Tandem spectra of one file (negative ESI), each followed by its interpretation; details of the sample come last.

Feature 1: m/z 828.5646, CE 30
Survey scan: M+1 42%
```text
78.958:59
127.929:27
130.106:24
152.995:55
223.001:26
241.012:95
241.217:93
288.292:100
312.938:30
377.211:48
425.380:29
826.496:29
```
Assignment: Best ion formula, uncertain: C45H81NO10P-. What was isolated is the M+2 isotope of that ion. Estimated probability 0.52. It comes off at 12.0 min.

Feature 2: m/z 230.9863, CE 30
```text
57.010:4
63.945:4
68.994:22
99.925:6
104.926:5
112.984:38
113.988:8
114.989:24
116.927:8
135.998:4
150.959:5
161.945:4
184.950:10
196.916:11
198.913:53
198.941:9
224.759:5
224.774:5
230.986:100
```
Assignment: Likely inorganic or metal-containing ion. Estimated probability 0.80. It comes off at 12.0 min.

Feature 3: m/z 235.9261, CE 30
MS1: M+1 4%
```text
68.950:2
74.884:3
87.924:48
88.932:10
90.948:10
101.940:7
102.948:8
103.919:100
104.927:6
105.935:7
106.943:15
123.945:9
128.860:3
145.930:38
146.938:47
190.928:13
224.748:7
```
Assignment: Likely inorganic or metal-containing ion. Estimated probability 0.80. It comes off at 12.0 min.

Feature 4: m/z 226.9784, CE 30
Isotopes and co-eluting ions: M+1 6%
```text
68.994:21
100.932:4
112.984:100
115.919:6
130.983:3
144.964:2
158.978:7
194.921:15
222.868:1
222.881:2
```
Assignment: Likely inorganic or metal-containing ion. Estimated probability 0.80. It comes off at 12.0 min.

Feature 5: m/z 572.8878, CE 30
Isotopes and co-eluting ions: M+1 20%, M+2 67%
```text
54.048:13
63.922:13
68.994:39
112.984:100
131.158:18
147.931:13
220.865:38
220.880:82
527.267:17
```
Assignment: Likely inorganic or metal-containing ion. Estimated probability 0.80. It comes off at 12.1 min.

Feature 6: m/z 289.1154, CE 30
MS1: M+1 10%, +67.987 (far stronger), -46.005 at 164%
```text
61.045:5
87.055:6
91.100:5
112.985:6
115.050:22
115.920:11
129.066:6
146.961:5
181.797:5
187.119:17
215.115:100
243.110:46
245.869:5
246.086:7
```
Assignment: Best ion formula, uncertain: C10H17N4O6-. Likely class: Carboxylic acids and derivatives. Estimated probability 0.72. It comes off at 12.2 min.
Annotated peaks: 243.110: C9H15N4O4- (loss of CH2O2); 215.115: C8H15N4O3- (loss of C2H2O3); 187.119: C7H15N4O2-; 129.066: C5H9N2O2-; 115.050: C4H7N2O2-; 87.055: C3H7N2O-

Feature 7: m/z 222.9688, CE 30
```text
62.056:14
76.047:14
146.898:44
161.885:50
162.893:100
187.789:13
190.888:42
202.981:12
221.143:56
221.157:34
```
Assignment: Likely inorganic or metal-containing ion. Estimated probability 0.80. It comes off at 12.2 min.

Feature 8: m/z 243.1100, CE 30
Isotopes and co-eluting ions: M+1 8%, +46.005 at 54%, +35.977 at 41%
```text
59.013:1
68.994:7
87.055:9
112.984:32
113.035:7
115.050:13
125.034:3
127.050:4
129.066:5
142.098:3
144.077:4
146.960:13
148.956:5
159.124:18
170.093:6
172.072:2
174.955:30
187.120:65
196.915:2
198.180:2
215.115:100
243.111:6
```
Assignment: Likely magnesium adduct ion: MgC11H15N4O-. Estimated probability 0.50. It comes off at 12.2 min.

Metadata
Acquired on: Thermo Q Exactive HF-X Orbitrap
Sample: run type: pooled QC; method: reversed phase C30, polarity switching; chromatography: Reversed phase; Thermo Accucore C30 (150 x 2.1 mm, 2.6 µm); sample source: Plasma VLDL Fraction; material: Blood (plasma); sec fraction: QC Pool
Study: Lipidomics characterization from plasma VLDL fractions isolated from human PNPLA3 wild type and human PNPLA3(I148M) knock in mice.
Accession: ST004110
